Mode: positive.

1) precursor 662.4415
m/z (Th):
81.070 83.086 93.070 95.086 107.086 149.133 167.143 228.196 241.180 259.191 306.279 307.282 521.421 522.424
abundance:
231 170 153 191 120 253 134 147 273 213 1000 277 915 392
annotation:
[C6H9+] [C6H11+] [C7H9+] [C7H11+] [C8H11+] [C11H17+] [C11H19O+] [C13H26NO2+] [C14H25O3+] [C14H27O4+] [C20H36NO+] - [C32H57O5+ (C2H8NO4P lost)] -
Interpretation: Best ion formula, uncertain: C34H65NO9P+. Eluted at 5.4 min.

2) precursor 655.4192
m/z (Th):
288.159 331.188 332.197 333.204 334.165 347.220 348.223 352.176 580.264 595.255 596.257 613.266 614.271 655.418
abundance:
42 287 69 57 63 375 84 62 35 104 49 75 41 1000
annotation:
- [C18H28NaO4+] - [C18H30NaO4+] - [C19H32NaO4+] - - - - - - - [C37H60NaO8+ precursor]
Interpretation: Best ion formula, uncertain: C37H60NaO8+. Another ion of the same compound would help confirm this. Confidence 0.55. Eluted at 5.5 min.

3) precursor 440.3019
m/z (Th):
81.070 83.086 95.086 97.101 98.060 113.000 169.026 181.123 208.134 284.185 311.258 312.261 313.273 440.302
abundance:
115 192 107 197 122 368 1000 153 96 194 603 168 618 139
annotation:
[C6H9+] [C6H11+] [C7H11+] [C7H13+] [C5H8NO+] - - [C11H17O2+] [C12H18NO2+] [C15H26NO4+ (C9H16O2 lost)] [C19H35O3+ (C5H7NO3 lost)] - [C19H37O3+ (C5H5NO3 lost)] [C24H42NO6+ precursor]
Interpretation: Best ion formula, uncertain: C24H42NO6+. Another ion of the same compound would help confirm this. Confidence 0.65. Eluted at 5.5 min.

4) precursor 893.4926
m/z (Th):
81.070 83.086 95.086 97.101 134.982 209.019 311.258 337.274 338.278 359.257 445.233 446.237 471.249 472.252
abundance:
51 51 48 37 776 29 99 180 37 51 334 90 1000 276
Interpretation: Small ions: 83.086 C6H11+, 81.070 C6H9+. Eluted at 5.3 min.

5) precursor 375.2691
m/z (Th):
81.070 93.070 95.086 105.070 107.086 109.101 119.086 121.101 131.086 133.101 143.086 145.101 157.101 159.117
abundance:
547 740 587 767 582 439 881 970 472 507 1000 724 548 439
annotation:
[C6H9+] [C7H9+] [C7H11+] [C8H9+] [C8H11+] [C8H13+] [C9H11+] - [C10H11+] [C10H13+] [C11H11+] [C11H13+] [C12H13+] [C12H15+]
Interpretation: Best ion formula, uncertain: C27H35O+. Confidence 0.74. Eluted at 5.5 min.
Structure candidates, most likely first: 3-hydroxy-10'-apo-alpha-carotenal, CC(C=CC=O)=CC=CC=C(C)C=CC=C(C)C=CC1C(C)=CC(O)CC1(C)C as [M+H-H2O]+, p=0.13; CC(C=CC=O)=CC=CC=C(C)C=CC=C(C)C=CC1C(C)=CC=CC1(C)C as [M+H]+ (in silico), p=0.09; something else, p=0.78

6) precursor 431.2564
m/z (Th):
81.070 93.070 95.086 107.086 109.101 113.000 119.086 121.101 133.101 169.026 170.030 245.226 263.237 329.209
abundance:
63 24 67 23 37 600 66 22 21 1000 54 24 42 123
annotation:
[C6H9+] - [C7H11+] - - [CH6O4P+] [C9H11+] - - [C4H10O5P+] - - [C18H31O+ (C4H9O5P lost)] [C14H34O6P+ (C8H6 lost)]
Interpretation: Best ion formula, uncertain: C22H40O6P+. Another ion of the same compound would help confirm this. Confidence 0.90. Eluted at 5.4 min.

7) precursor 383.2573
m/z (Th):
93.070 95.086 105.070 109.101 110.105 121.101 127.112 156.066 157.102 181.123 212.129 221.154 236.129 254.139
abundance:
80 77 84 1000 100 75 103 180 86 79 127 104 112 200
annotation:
[C7H9+] [C7H11+] [C8H9+] [C8H13+] - - [C8H15O+] - [C12H13+] [C11H17O2+] - [C14H21O2+ (C11H14O lost)] - -
Interpretation: Ion C25H35O3+, likely [M+H]+ of C25H34O3; structure open. Confidence 0.89. Eluted at 5.4 min.

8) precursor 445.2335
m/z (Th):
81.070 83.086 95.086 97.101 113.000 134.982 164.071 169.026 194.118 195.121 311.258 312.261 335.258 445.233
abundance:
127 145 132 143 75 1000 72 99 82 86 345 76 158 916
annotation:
[C6H9+] [C6H11+] [C7H11+] [C7H13+] - [CH5NaO4P+] - - - - - - - [C20H39NaO7P+ precursor]
Interpretation: Ion C20H39NaO7P+, likely [M+Na]+ of C20H39O7P; structure open. Confidence 0.79. Eluted at 5.4 min.
Structure candidates for C20H39O7P [M+Na]+, most likely first: CCCCCCC=CCCCCCCCC(=O)OCC(O)COP(=O)(O)OC (in silico), p=0.12; something else, p=0.88

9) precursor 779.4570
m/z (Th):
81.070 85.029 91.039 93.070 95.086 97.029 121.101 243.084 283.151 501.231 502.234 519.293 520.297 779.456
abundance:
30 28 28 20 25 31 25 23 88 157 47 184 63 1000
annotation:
[C6H9+] [C4H5O2+] [C3H7O3+] [C7H9+] [C7H11+] [C5H5O2+] - [C9H16NaO6+] [C13H24NaO5+] - - - - [C40H68NaO13+ precursor]
Interpretation: Ion C40H68NaO13+, likely [M+Na]+ of C40H68O13; structure open. Confidence 0.78. Eluted at 5.4 min.

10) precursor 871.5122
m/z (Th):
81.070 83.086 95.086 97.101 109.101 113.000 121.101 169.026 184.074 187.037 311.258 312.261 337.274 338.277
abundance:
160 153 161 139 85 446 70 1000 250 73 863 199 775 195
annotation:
[C6H9+] [C6H11+] [C7H11+] [C7H13+] [C8H13+] - - - [C9H12O4+•] - - - [C21H37O3+] -
Interpretation: Best ion formula, uncertain: C40H82NaO14P2+. A better scan would help confirm this. Confidence 0.71. Eluted at 5.3 min.
Structure candidates for C20H41O7P [2M+Na]+, most likely first: CCCCCCCCCCCCCCCC(=O)OCC(O)COP(=O)(O)OC, p=0.30; something else, p=0.70

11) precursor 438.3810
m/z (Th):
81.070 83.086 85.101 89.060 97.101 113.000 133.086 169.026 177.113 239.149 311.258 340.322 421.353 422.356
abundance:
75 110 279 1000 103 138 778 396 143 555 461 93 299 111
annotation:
[C6H9+] [C6H11+] [C6H13+] - [C7H13+] - - - - [C10H23O6+ (C13H29N lost)] - [C21H42NO2+ (C2H10O4 lost)] [C23H49O6+ (NH3 lost)] -
Interpretation: Best ion formula, uncertain: C23H52NO6+. Confidence 0.58. Eluted at 5.5 min.
Structure candidates for C23H48O6 [M+NH4]+, most likely first: 2-[2-[2-[2-(2-tridecoxyethoxy)ethoxy]ethoxy]ethoxy]ethanol, CCCCCCCCCCCCCOCCOCCOCCOCCOCCO, p=0.31; something else, p=0.69

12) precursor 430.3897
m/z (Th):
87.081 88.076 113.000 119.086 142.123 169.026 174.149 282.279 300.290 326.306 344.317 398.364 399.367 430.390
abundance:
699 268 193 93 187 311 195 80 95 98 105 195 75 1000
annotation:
[C5H11O+] [C4H10NO+] - [C9H11+] [C8H16NO+] - [C9H20NO2+] [C18H36NO+ (C7H16O3 lost)] [C18H38NO2+ (C7H14O2 lost)] [C20H40NO2+ (C5H12O2 lost)] [C20H42NO3+ (C5H10O lost)] [C24H48NO3+ (CH4O lost)] - [C25H52NO4+ precursor]
Interpretation: Best ion formula, uncertain: C25H52NO4+. Confidence 0.59. Eluted at 5.5 min.

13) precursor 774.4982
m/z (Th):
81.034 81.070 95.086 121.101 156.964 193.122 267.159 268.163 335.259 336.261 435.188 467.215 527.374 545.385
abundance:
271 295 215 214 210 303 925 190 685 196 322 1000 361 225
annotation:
[C5H5O+] [C6H9+] [C7H11+] - - [C12H17O2+] [C15H23O4+] - [C21H35O3+] - [C19H31O11+] [C20H35O12+] - -
Interpretation: Ion C40H72NO13+, likely [M+NH4]+ of C40H68O13; structure open. Another ion of the same compound would help confirm this. Confidence 0.72. Eluted at 5.4 min.

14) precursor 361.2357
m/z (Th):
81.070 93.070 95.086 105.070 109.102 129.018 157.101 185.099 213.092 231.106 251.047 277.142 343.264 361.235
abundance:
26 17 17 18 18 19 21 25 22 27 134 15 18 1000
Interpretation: Ion C20H34NaO4+, likely [M+Na]+ of C20H34O4; structure open. Eluted at 5.5 min.

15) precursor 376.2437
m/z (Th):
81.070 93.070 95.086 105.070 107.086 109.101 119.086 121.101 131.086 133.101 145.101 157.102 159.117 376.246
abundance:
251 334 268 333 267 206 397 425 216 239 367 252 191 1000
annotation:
[C6H9+] [C7H9+] [C7H11+] [C8H9+] [C8H11+] [C8H13+] [C9H11+] - [C10H11+] [C10H13+] [C11H13+] [C12H13+] [C12H15+] [C20H35NNaO4+ precursor]
Interpretation: Ion C20H35NNaO4+, likely [M+Na]+ of C20H35NO4; structure open. Another ion of the same compound would help confirm this. Confidence 0.73. Eluted at 5.5 min.

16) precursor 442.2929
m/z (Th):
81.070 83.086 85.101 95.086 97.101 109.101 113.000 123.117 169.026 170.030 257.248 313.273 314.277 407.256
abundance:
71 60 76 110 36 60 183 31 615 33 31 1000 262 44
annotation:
[C6H9+] [C6H11+] [C6H13+] [C7H11+] - [C8H13+] [CH6O4P+] - [C4H10O5P+] - - [C19H37O3+ (CH8NO4P lost)] - [C20H40O6P+ (H2O + NH3 lost)]
Interpretation: Tentatively CCCCCCCCCCCCCCCC(=O)OCC(O)COP(=O)(O)OC or a related isomer (C20H41O7P, [M+NH4]+). Likely class: Glycerophospholipids. Confidence 0.53. Eluted at 5.6 min.
Structure candidates for C20H41O7P [M+NH4]+, most likely first: CCCCCCCCCCCCCCCC(=O)OCC(O)COP(=O)(O)OC, p=0.53; CCCCCCCCCCCCCCCC(=O)OC(CO)COP(=O)(O)OC (in silico), p=0.03; something else, p=0.44

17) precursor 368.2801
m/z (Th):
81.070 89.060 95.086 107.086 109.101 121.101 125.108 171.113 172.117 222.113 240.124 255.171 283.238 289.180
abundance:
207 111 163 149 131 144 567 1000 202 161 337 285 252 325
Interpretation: Ion formula C21H38NO4+; adduct and structure open. Some main peaks are unassigned, so the spectrum may be mixed. Eluted at 5.3 min.

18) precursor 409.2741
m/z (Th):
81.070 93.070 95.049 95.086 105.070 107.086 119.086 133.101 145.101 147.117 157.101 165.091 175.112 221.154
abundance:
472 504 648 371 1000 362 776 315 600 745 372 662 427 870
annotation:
[C6H9+] [C7H9+] [C6H7O+] [C7H11+] [C8H9+] [C8H11+] [C9H11+] [C10H13+] [C11H13+] [C11H15+] [C12H13+] [C10H13O2+] [C12H15O+] [C14H21O2+ (C13H16O lost)]
Interpretation: Ion C27H37O3+, likely [M+H]+ of C27H36O3; structure open. Likely class: Prenol lipids. Confidence 0.82. Eluted at 5.4 min.
Structure candidates for C27H36O3 [M+H]+, most likely first: Apo-10'-violaxanthal, CC(C=CC=O)=CC=CC=C(C)C=CC=C(C)C=CC12OC1(C)CC(O)CC2(C)C, p=0.23; CC(C=CC=O)=CC=CC=C(C)C=CC=C(C)C1C=C2C(C)(C)CC(O)CC2(C)O1 (in silico), p=0.05; CC(=O)CCCC(C)(C)C(=O)C=CC(C)=CC=CC(C)=CC=CC=C(C)C=CC=O, p=0.03; something else, p=0.69

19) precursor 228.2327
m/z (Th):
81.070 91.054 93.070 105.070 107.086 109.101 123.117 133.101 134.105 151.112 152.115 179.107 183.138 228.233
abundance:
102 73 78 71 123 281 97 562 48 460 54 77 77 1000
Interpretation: Best ion formula, uncertain: C14H30NO+. Eluted at 5.4 min.

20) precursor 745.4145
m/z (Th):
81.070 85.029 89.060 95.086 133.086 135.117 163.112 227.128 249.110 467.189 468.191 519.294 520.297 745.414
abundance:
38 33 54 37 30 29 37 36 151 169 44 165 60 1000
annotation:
[C6H9+] [C4H5O2+] [C4H9O2+] [C7H11+] [C6H13O3+] [C10H15+] [C11H15O+] [C12H19O4+] [C12H18NaO4+] - - - - [C39H62NaO12+ precursor]
Interpretation: Best ion formula, uncertain: C39H62NaO12+. Confidence 0.59. Eluted at 5.4 min.

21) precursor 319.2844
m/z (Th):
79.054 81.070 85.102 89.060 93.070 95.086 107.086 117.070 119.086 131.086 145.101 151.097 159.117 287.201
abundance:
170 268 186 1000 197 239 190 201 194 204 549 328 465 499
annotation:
[C6H7+] [C6H9+] [C6H13+] - [C7H9+] [C7H11+] [C8H11+] - [C9H11+] - - [C6H15O4+ (C12H24 lost)] - -
Interpretation: Likely Triethylene Glycol Monododecyl Ether, CCCCCCCCCCCCOCCOCCOCCO or a close isomer (C18H38O4, [M+H]+). Likely class: Organooxygen compounds. A better scan would help confirm this. Confidence 0.73. Eluted at 5.5 min.
Structure candidates for C18H38O4 [M+H]+, most likely first: Triethylene Glycol Monododecyl Ether, CCCCCCCCCCCCOCCOCCOCCO, p=0.73; something else, p=0.27

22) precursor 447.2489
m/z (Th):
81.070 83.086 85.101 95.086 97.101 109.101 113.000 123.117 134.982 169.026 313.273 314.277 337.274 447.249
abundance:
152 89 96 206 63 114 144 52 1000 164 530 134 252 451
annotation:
[C6H9+] [C6H11+] [C6H13+] [C7H11+] [C7H13+] [C8H13+] - [C9H15+] [CH5NaO4P+] - [C19H37O3+ (CH4NaO4P lost)] - - [C20H41NaO7P+ precursor]
Interpretation: Tentatively CCCCCCCCCCCCCCCC(=O)OCC(O)COP(=O)(O)OC or a related isomer (C20H41O7P, [M+Na]+). Likely class: Glycerophospholipids. Confidence 0.52. Eluted at 5.5 min.
Structure candidates for C20H41O7P [M+Na]+, most likely first: CCCCCCCCCCCCCCCC(=O)OCC(O)COP(=O)(O)OC, p=0.41; CCCCCCCCCCCCCCCC(=O)OC(CO)COP(=O)(O)OC (in silico), p=0.03; something else, p=0.56

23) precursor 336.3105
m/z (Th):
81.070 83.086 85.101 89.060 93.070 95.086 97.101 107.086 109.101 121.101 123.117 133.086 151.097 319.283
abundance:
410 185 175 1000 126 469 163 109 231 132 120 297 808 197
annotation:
[C6H9+] [C6H11+] [C6H13+] - [C7H9+] [C7H11+] [C7H13+] [C8H11+] [C8H13+] - [C9H15+] - [C6H15O4+ (C12H27N lost)] [C18H39O4+ (NH3 lost)]
Interpretation: Likely Triethylene Glycol Monododecyl Ether, CCCCCCCCCCCCOCCOCCOCCO or a close isomer (C18H38O4, [M+NH4]+). Confidence 0.77. Eluted at 5.5 min.
Structure candidates for C18H38O4 [M+NH4]+, most likely first: Triethylene Glycol Monododecyl Ether, CCCCCCCCCCCCOCCOCCOCCO, p=0.77; 2-[2-[2-(3-methylundecoxy)ethoxy]ethoxy]ethanol, CCCCCCCCC(C)CCOCCOCCOCCO, p=0.03; something else, p=0.20

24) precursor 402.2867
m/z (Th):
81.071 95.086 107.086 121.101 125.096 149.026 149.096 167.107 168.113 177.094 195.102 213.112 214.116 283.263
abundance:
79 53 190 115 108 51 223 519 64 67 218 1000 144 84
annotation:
[C6H9+] [C7H11+] [C8H11+] - [C8H13O+] - [C10H13O+] [C10H15O2+] - - [C11H15O3+] [C11H17O4+ (C10H23NO2 lost)] - [C18H35O2+ (C3H5NO4 lost)]
Interpretation: Best ion formula, uncertain: C21H40NO6+. Confidence 0.66. Eluted at 5.4 min.

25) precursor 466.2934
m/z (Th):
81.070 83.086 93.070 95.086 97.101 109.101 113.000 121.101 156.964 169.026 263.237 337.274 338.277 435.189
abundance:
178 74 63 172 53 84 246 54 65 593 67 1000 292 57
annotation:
[C6H9+] [C6H11+] [C7H9+] [C7H11+] [C7H13+] [C8H13+] [CH6O4P+] - - [C4H10O5P+] [C18H31O+] [C21H37O3+ (CH8NO4P lost)] - -
Interpretation: Tentatively CCCCCC=CCC=CCCCCCCCC(=O)OCC(O)COP(=O)(O)OC or a related isomer (C22H41O7P, [M+NH4]+). Likely class: Glycerophospholipids. Confidence 0.51. Eluted at 5.4 min.
Structure candidates for C22H41O7P [M+NH4]+, most likely first: CCCCCC=CCC=CCCCCCCCC(=O)OCC(O)COP(=O)(O)OC, p=0.51; CCCCCC=CCC=CCCCCCCCC(=O)OC(CO)COP(=O)(O)OC (in silico), p=0.04; something else, p=0.45

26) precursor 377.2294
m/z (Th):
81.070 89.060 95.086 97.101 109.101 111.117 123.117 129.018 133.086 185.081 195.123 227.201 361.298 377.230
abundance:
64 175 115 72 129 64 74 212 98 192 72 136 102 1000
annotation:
[C6H9+] - [C7H11+] [C7H13+] [C8H13+] [C8H15+] [C9H15+] [C5H5O4+] - [C9H13O4+ (C11H21NaO lost)] [C8H19O5+ (C12H15Na lost)] [C14H27O2+ (C6H7NaO3 lost)] - [C20H34NaO5+ precursor]
Interpretation: Ion C20H34NaO5+, likely [M+Na]+ of C20H34O5; structure open. Confidence 0.76. Eluted at 5.4 min.

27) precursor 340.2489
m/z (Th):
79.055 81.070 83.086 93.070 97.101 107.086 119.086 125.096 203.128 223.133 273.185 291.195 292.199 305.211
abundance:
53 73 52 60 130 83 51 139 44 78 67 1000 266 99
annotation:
[C6H7+] [C6H9+] [C6H11+] [C7H9+] [C7H13+] [C8H11+] [C9H11+] [C8H13O+] [C10H19O4+ (C9H15N lost)] [C13H19O3+ (C6H15NO lost)] [C18H25O2+ (CH9NO2 lost)] [C18H27O3+ (CH7NO lost)] - [C19H29O3+ (H2O + NH3 lost)]
Interpretation: Tentatively the lipid FA 18:4;O2 methyl ester (C19H30O4, [M+NH4]+). Confidence 0.56. Eluted at 5.3 min.

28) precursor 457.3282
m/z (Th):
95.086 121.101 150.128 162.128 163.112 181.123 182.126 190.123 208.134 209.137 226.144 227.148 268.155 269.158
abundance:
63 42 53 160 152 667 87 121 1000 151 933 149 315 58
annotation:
[C7H11+] - [C10H16N+] [C11H16N+] [C11H15O+] [C11H17O2+] - [C12H16NO+] [C12H18NO2+] - [C12H20NO3+] - [C14H22NO4+ (C10H23NO2 lost)] -
Interpretation: Best ion formula, uncertain: C24H45N2O6+. Another ion of the same compound would help confirm this. Confidence 0.72. Eluted at 5.5 min.

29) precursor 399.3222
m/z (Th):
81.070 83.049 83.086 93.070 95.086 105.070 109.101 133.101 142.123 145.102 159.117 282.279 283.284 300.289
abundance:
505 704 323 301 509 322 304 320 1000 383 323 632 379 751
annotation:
[C6H9+] [C5H7O+] [C6H11+] [C7H9+] [C7H11+] [C8H9+] [C8H13+] [C10H13+] [C8H16NO+] [C11H13+] [C12H15+] [C18H36NO+ (C4H7NO3 lost)] - [C18H38NO2+ (C4H5NO2 lost)]
Interpretation: Best ion formula, uncertain: C22H43N2O4+. Another ion of the same compound would help confirm this. Confidence 0.50. Eluted at 5.5 min.

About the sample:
Sample origin: Zea mays
MS platform: Q-Exactive
Preparation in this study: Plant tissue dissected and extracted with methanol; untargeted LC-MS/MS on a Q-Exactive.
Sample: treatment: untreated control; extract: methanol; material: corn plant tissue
Title: Corn-Bacillus Interaction V
